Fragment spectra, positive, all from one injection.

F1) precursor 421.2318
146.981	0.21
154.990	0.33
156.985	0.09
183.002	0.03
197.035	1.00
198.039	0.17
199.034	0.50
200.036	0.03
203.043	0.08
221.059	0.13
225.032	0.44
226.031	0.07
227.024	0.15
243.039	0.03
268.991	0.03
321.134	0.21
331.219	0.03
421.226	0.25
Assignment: The ion is C18H39NaO7P+. A better scan would help confirm this. Eluted at 166 s.

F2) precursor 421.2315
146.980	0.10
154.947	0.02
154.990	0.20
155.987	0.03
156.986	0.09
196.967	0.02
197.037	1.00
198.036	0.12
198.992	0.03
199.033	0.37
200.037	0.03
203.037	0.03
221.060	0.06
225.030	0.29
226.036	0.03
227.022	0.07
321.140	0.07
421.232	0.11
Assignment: The ion is C18H39NaO7P+. A better scan would help confirm this. Eluted at 168 s.

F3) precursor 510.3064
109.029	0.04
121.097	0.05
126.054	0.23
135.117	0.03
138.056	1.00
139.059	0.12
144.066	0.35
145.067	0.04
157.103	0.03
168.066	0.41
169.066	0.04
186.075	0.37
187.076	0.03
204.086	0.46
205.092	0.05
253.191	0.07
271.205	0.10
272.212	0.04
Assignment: Tentative composition C27H44NO8+. Estimated probability 0.67. Eluted at 222 s.
Peak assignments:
  109.029 C6H5O2+
  126.054 C6H8NO2+
  138.056 C7H8NO2+
  144.066 C6H10NO3+
  168.066 C8H10NO3+
  186.075 C8H12NO4+
  204.086 C8H14NO5+
  271.205 C19H27O+

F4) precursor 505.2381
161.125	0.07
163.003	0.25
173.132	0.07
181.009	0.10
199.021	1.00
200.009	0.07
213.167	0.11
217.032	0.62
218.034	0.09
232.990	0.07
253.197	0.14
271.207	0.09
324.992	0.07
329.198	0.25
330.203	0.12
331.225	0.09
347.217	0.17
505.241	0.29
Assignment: Tentative composition C25H38NaO9+. Estimated probability 0.56. Eluted at 241 s.
Peak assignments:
  173.132 C13H17+
  181.009 C6H6NaO5+
  199.021 C6H8NaO6+
  217.032 C6H10NaO7+
  232.990 C5H6NaO9+
  271.207 C19H27O+
  347.217 C19H32NaO4+
  505.241 C25H38NaO9+ precursor

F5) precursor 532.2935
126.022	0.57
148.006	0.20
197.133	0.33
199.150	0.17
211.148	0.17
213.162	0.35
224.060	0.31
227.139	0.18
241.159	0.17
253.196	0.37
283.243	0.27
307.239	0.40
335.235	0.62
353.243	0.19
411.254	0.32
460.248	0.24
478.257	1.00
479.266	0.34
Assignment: Ion C26H46NO8S+, likely [M+H]+ of C26H45NO8S; structure open. Likely class: Steroids and steroid derivatives. Estimated probability 0.87. Eluted at 242 s.
Structure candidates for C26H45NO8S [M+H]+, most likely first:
  CC(CC(O)C(=O)NCCS(=O)(=O)O)C1CCC2C3C(O)CC4CC(O)CCC4(C)C3CC(O)C12C (0.45)
  CC(CC(O)C(=O)NCCS(=O)(=O)O)C1CC(O)C2C3C(O)CC4CC(O)CCC4(C)C3CCC12C (0.07)
  something else (0.48)
Peak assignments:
  126.022 C2H8NO3S+
  148.006 C4H6NO3S+
  197.133 C15H17+
  199.150 C12H23S+
  211.148 C16H19+
  213.162 C16H21+
  224.060 C7H14NO5S+
  241.159 C17H21O+
  307.239 C23H31+
  335.235 C24H31O+
  411.254 C23H39O4S+
  479.266 C23H43O8S+ (loss of C3H3N)

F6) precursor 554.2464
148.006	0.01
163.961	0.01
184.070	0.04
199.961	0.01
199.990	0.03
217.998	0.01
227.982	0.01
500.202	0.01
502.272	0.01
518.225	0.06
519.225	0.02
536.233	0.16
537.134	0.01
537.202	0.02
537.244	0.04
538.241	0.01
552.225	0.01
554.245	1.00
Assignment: Tentative composition C29H36N3O8+. A better scan would help confirm this. Estimated probability 0.75. Eluted at 260 s.
Peak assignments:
  184.070 C7H10N3O3+
  500.202 C25H30N3O8+ (loss of C4H6)
  518.225 C29H32N3O6+ (loss of 2 H2O)
  536.233 C29H34N3O7+ (loss of H2O)
  554.245 C29H36N3O8+ precursor

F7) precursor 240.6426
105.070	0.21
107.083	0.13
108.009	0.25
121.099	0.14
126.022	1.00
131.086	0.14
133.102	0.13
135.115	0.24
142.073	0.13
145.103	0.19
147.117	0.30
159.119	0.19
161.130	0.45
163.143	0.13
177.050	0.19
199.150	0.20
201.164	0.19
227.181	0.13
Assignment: Formula: undetermined. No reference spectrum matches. Eluted at 262 s.

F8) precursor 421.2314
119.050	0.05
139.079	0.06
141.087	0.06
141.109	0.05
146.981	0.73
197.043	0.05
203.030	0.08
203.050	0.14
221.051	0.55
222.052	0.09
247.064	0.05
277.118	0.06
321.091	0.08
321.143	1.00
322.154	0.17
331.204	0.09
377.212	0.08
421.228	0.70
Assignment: [M+Na]+ of C18H39O7P, probably Tri(butoxyethyl)phosphate, CCCCOCCOP(=O)(OCCOCCCC)OCCOCCCC. Likely class: Organic phosphoric acids and derivatives. Estimated probability 0.78. Eluted at 293 s.
Structure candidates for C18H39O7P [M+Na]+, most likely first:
  Tri(butoxyethyl)phosphate, CCCCOCCOP(=O)(OCCOCCCC)OCCOCCCC (0.78)
  tris[2-(2-methylpropoxy)ethyl] phosphate, CC(C)COCCOP(=O)(OCCOCC(C)C)OCCOCC(C)C (0.05)
  tris(6-hydroxyhexyl) phosphate, O=P(OCCCCCCO)(OCCCCCCO)OCCCCCCO (0.03)
  something else (0.14)
Peak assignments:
  141.087 C6H14NaO2+
  146.981 C2H5NaO4P+
  277.118 C10H23NaO5P+
  321.143 C12H27NaO6P+
  331.204 C17H32O4P+ (loss of CH7NaO3)
  421.228 C18H39NaO7P+ precursor

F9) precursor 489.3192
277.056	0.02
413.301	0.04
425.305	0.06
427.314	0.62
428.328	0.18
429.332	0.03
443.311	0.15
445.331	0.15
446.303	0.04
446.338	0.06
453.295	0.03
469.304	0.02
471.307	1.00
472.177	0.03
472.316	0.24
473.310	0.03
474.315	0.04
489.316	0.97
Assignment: Ion C27H46NaO6+, likely [M+Na]+ of C27H46O6; structure open. Likely class: Steroids and steroid derivatives. Estimated probability 0.94. Eluted at 312 s.
Structure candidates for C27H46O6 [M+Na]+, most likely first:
  CC(CCC(O)C(C)C(=O)O)C1CCC2C3C(O)CC4CC(O)CCC4(C)C3CC(O)C12C (0.07)
  CC(CCCC(C)(O)C(=O)O)C1CCC2C3C(O)CC4CC(O)CCC4(C)C3CC(O)C12C (0.05)
  something else (0.88)
Peak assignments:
  425.305 C26H42NaO3+ (loss of CH2O2 + H2O)
  427.314 C26H44NaO3+ (loss of CH2O3)
  443.311 C26H44NaO4+ (loss of CH2O2)
  445.331 C26H46NaO4+ (loss of CO2)
  471.307 C27H44NaO5+ (loss of H2O)
  489.316 C27H46NaO6+ precursor

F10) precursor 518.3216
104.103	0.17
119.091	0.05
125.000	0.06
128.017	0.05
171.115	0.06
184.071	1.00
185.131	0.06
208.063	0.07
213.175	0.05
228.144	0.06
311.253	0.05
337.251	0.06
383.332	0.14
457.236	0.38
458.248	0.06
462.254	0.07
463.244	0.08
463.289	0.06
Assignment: Ion C26H49NO7P+, likely [M+H]+ of C26H48NO7P; structure open. Likely class: Glycerophospholipids. Estimated probability 0.74. Eluted at 333 s.
Peak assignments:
  125.000 C2H6O4P+
  171.115 C13H15+
  184.071 C5H15NO4P+
  185.131 C14H17+

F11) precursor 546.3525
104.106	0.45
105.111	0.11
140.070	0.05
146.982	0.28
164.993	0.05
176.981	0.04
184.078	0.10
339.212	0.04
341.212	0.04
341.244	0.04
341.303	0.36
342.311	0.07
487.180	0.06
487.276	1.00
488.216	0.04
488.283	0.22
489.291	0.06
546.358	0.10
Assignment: A weak lead: LPC 18:0, C26H54NO7P, [M+Na]+. Estimated probability 0.53. Eluted at 386 s.
Peak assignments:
  104.106 C5H14NO+
  140.070 C7H10NO2+
  146.982 C2H5NaO4P+
  341.303 C21H41O3+
  487.276 C23H45NaO7P+ (loss of C3H9N)
  489.291 C23H47NaO7P+ (loss of C3H7N)
  546.358 C26H54NNaO7P+ precursor

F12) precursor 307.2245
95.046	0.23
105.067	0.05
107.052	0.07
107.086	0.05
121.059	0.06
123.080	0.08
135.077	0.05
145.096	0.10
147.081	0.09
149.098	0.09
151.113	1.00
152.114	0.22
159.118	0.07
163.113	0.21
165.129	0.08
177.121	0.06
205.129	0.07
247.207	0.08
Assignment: Tentative composition C19H31O3+. A better scan would help confirm this. Eluted at 393 s.

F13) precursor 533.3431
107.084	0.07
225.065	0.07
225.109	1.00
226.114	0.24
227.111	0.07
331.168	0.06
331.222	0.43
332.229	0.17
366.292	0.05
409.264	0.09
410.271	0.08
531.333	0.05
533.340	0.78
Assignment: Ion C29H50NaO7+, likely [M+Na]+ of C29H50O7; structure open. Estimated probability 0.76. Eluted at 466 s.
Peak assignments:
  225.109 C10H18NaO4+
  331.222 C19H32NaO3+

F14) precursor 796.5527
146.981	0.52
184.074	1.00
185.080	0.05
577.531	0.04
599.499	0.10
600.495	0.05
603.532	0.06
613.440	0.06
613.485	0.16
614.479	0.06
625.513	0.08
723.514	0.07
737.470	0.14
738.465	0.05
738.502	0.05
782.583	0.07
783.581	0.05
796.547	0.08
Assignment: Ion C44H79NO9P+, likely [M+H]+ of C44H78NO9P; structure open. A better scan would help confirm this. Estimated probability 0.77. Eluted at 488 s.
Peak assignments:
  185.080 C9H13O4+
  599.499 C39H67O4+
  600.495 C38H66NO4+
  603.532 C39H71O4+
  737.470 C41H70O9P+ (loss of C3H9N)
  738.465 C40H69NO9P+ (loss of C4H10)
  738.502 C41H73NO8P+ (loss of C3H6O)
  796.547 C44H79NO9P+ precursor

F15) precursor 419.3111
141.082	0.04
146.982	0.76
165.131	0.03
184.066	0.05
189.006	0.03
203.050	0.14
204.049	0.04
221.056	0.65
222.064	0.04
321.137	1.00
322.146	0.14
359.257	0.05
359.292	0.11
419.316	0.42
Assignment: The ion is C26H43O4+. A better scan would help confirm this. Much of the strong signal is not assigned to this ion. Eluted at 501 s.

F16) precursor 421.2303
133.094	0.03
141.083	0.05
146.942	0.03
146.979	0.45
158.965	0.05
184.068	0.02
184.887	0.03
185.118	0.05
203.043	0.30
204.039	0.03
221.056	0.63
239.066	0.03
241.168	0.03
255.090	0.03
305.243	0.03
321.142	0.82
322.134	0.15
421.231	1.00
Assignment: Ion C18H39NaO7P+, likely [M+Na]+ of C18H39O7P; structure open. Eluted at 514 s.

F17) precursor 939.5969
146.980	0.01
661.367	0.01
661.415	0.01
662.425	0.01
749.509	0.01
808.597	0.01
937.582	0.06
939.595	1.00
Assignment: Tentative composition C51H88O13P+. A better scan would help confirm this. Eluted at 517 s.

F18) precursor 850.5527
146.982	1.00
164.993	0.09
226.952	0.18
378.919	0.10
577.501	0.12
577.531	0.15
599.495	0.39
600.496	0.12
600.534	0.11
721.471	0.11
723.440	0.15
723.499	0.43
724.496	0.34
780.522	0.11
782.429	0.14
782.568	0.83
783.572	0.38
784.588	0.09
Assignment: Tentative composition C45H82NNaO10P+. Another ion of the same compound would help confirm this. Estimated probability 0.59. Eluted at 529 s.
Peak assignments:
  146.982 C2H5NaO4P+

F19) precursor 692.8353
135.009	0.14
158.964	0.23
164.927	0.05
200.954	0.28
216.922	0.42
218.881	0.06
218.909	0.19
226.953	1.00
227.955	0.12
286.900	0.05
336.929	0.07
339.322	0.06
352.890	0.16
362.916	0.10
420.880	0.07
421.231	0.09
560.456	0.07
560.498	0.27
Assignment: Reads as inorganic or metal-containing ion. Estimated probability 0.80. Eluted at 567 s.

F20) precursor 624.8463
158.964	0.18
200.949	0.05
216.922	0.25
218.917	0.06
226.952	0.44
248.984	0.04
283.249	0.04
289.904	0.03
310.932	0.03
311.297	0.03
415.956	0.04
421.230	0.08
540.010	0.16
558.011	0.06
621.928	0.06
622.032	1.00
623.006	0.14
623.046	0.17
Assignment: Reads as inorganic or metal-containing ion. A better scan would help confirm this. Estimated probability 0.74. Eluted at 576 s.

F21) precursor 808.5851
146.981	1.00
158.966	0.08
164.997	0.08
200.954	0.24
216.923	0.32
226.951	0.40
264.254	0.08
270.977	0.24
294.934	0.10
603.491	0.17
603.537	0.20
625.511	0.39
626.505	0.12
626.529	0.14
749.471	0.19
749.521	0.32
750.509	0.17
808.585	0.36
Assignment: Tentative composition C46H83NO8P+. Eluted at 579 s.

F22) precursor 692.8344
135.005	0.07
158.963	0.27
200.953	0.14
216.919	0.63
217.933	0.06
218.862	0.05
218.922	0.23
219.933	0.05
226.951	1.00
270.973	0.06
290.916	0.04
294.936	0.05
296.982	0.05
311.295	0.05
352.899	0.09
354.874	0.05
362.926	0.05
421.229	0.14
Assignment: Reads as inorganic or metal-containing ion. Estimated probability 0.80. Eluted at 585 s.

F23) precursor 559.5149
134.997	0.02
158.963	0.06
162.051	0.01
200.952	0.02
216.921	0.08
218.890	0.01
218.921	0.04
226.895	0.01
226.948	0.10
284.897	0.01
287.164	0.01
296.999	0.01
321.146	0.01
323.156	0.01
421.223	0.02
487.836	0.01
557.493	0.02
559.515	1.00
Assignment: Reads as inorganic or metal-containing ion. Estimated probability 0.80. Eluted at 589 s.

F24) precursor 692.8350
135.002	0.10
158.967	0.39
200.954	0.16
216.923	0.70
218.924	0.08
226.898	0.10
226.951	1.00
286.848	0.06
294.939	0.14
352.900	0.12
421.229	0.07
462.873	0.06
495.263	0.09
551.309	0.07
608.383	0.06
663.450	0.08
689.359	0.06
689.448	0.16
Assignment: Reads as inorganic or metal-containing ion. Estimated probability 0.80. Eluted at 591 s.

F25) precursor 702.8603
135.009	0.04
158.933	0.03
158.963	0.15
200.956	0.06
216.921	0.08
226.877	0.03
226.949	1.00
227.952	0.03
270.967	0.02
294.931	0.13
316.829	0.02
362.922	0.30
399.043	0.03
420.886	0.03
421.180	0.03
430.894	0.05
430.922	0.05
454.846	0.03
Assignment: Likely salt cluster ion: C7H14O21P2Na9+. A better scan would help confirm this. Estimated probability 0.79. Eluted at 597 s.

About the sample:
Source given for the study: animalia
Acquired on: maXis
Preparation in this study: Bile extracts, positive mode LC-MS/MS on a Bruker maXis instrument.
Method: positive mode LC-MS/MS, maXis
Material: bile
Study: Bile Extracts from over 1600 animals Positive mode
